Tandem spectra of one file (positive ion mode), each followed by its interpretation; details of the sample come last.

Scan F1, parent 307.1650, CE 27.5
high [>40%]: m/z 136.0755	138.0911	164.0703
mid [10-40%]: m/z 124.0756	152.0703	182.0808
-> Ion formula probably C16H23N2O4+. This spectrum alone may not be enough to confirm it. Estimated probability 0.73.
Peaks: 182.0808: C9H12NO3+; 164.0703: C9H10NO2+; 152.0703: C8H10NO2+; 138.0911: C8H12NO+; 136.0755: C8H10NO+; 124.0756: C7H10NO+

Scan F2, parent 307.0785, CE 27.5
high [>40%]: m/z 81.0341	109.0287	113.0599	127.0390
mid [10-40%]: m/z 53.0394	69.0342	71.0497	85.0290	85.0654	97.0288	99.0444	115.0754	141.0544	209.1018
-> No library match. Formula candidates: C8H20O10P+ (score 0.36, explains 85%); C13H16NaO7+ (score 0.29, explains 81%). Precursor loses H3PO4 to 209.1018. Small ions: 141.0544 C7H9O3+, 127.0390 C6H7O3+, 115.0754 C6H11O2+, 113.0599 C6H9O2+, 109.0287 C6H5O2+, 99.0444 C5H7O2+, 97.0288 C5H5O2+, 85.0654 C5H9O+, 85.0290 C4H5O2+, 81.0341 C5H5O+, 71.0497 C4H7O+.

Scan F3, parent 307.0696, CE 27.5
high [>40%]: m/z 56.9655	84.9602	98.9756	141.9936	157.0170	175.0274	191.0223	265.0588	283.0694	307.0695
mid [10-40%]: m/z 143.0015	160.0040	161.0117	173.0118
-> Reads as calcium adduct ion (CaC10H19O8+). Estimated probability 0.82.

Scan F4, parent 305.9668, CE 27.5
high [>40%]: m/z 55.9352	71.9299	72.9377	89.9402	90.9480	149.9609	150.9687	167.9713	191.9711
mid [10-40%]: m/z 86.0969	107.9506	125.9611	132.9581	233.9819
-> Likely inorganic or metal-containing ion. Estimated probability 0.80.

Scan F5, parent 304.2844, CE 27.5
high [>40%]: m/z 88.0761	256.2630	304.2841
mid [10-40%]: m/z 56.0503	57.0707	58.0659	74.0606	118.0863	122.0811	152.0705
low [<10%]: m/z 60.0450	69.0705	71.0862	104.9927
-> Tentatively N,N-bis(2-hydroxyethyl)tridecan-1-amine oxide, CCCCCCCCCCCCC[N+]([O-])(CCO)CCO or a related isomer (C17H37NO3, [M+H]+). Class: Organonitrogen compounds. Estimated probability 0.54.
Candidates for C17H37NO3 [M+H]+, with the chance of each: 54% N,N-bis(2-hydroxyethyl)tridecan-1-amine oxide, CCCCCCCCCCCCC[N+]([O-])(CCO)CCO; 46% something else
Peaks: 304.2841: precursor; 256.2630: C16H34NO+; 122.0811: C4H12NO3+; 118.0863: C5H12NO2+; 88.0761: C4H10NO+; 74.0606: C3H8NO+; 71.0862: C5H11+; 69.0705: C5H9+; 60.0450: C2H6NO+; 58.0659: C3H8N+; 57.0707: C4H9+; 56.0503: C3H6N+

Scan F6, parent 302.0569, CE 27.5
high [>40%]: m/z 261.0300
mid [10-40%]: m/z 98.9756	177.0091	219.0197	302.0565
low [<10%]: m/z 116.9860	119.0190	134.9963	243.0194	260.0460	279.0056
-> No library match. Formula candidates: C12H13N3NaO3S+ (score 0.16, explains 68%).

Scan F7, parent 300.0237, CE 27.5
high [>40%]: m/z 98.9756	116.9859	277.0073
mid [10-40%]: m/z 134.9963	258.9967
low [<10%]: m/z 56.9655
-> Reads as calcium adduct ion (CaC6H14NO10+). Estimated probability 0.62.

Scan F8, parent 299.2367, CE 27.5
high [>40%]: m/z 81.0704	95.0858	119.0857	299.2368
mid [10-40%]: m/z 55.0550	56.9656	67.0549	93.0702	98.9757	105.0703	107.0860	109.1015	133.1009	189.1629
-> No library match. Formula candidates: C21H31O+ (score 0.71, explains 68%). Assuming C21H31O+: fragment formulas: 133.1009 C10H13+, 119.0857 C9H11+, 109.1015 C8H13+, 107.0860 C8H11+, 105.0703 C8H9+, 95.0858 C7H11+, 93.0702 C7H9+, 81.0704 C6H9+, 67.0549 C5H7+, 55.0550 C4H7+.

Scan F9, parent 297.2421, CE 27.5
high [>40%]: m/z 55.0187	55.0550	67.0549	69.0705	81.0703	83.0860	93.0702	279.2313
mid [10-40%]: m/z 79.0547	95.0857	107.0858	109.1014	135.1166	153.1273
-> A weak lead: FA 18:2;O, C18H32O3, [M+H]+. Estimated probability 0.65.
Peaks: 279.2313: C18H31O2+; 153.1273: C10H17O+; 135.1166: C10H15+; 109.1014: C8H13+; 107.0858: C8H11+; 95.0857: C7H11+; 93.0702: C7H9+; 83.0860: C6H11+; 81.0703: C6H9+; 79.0547: C6H7+; 69.0705: C5H9+; 67.0549: C5H7+; 55.0550: C4H7+; 55.0187: C3H3O+

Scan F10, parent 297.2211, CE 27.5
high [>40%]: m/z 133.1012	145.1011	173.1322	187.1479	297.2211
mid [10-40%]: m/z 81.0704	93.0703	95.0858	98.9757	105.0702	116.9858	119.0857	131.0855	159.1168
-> Ion formula probably C21H29O+. Estimated probability 0.77.
Candidates for C21H28O [M+H]+, with the chance of each: 10% C#CC1(O)CCC2C3CC=C4C=CCCC4C3CCC21CC; 90% something else
Peaks: 297.2211: precursor; 187.1479: C14H19+; 173.1322: C13H17+; 159.1168: C12H15+; 145.1011: C11H13+; 133.1012: C10H13+; 131.0855: C10H11+; 119.0857: C9H11+; 105.0702: C8H9+; 95.0858: C7H11+; 93.0703: C7H9+; 81.0704: C6H9+

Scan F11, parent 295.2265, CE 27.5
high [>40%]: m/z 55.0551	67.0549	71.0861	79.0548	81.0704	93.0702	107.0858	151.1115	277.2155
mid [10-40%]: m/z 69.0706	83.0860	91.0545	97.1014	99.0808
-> Ion C18H31O3+, likely [M+H]+ of C18H30O3; structure open. Estimated probability 0.73.
Peaks: 277.2155: C18H29O2+; 151.1115: C10H15O+; 107.0858: C8H11+; 99.0808: C6H11O+; 97.1014: C7H13+; 93.0702: C7H9+; 91.0545: C7H7+; 83.0860: C6H11+; 81.0704: C6H9+; 79.0548: C6H7+; 71.0861: C5H11+; 69.0706: C5H9+; 67.0549: C5H7+; 55.0551: C4H7+

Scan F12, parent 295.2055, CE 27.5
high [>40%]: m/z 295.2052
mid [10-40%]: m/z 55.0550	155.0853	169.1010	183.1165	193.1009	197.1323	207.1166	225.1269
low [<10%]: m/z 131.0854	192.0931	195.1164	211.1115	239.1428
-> Ion formula probably C21H27O+. Estimated probability 0.63.
Peaks: 295.2052: precursor; 239.1428: C17H19O+; 225.1269: C16H17O+; 211.1115: C15H15O+; 207.1166: C16H15+; 197.1323: C15H17+; 195.1164: C15H15+; 193.1009: C15H13+; 192.0931: C15H12+•; 183.1165: C14H15+; 169.1010: C13H13+; 155.0853: C12H11+; 131.0854: C10H11+; 55.0550: C4H7+

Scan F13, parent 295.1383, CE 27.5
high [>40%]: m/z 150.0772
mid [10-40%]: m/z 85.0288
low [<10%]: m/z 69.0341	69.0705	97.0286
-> Ion C12H23O8+, likely [M+H]+ of C12H22O8; structure open. Much of the strong signal is not assigned to this ion.

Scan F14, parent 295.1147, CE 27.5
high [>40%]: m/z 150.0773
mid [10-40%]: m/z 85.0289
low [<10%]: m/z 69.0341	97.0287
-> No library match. Formula candidates: C11H15N6O4+ (score 0.59, explains 75%). If right, neutral C11H14N6O4, [M+H]+. Assuming C11H15N6O4+: fragment formulas: 150.0773 C6H8N5+, 97.0287 C5H5O2+, 85.0289 C4H5O2+, 69.0341 C4H5O+.

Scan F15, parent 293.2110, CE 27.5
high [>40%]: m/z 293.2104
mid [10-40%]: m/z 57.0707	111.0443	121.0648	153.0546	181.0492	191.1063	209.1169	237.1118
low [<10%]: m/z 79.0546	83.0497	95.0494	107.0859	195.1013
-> The ion is C18H29O3+. Estimated probability 1.00.
Peaks: 293.2104: precursor; 209.1169: C12H17O3+; 195.1013: C11H15O3+; 191.1063: C12H15O2+; 153.0546: C8H9O3+; 121.0648: C8H9O+; 111.0443: C6H7O2+; 107.0859: C8H11+; 95.0494: C6H7O+; 83.0497: C5H7O+; 79.0546: C6H7+; 57.0707: C4H9+

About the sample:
Species named by the depositors: Crataegus pinnatifida
Mass spectrometer: Q Exactive
Title: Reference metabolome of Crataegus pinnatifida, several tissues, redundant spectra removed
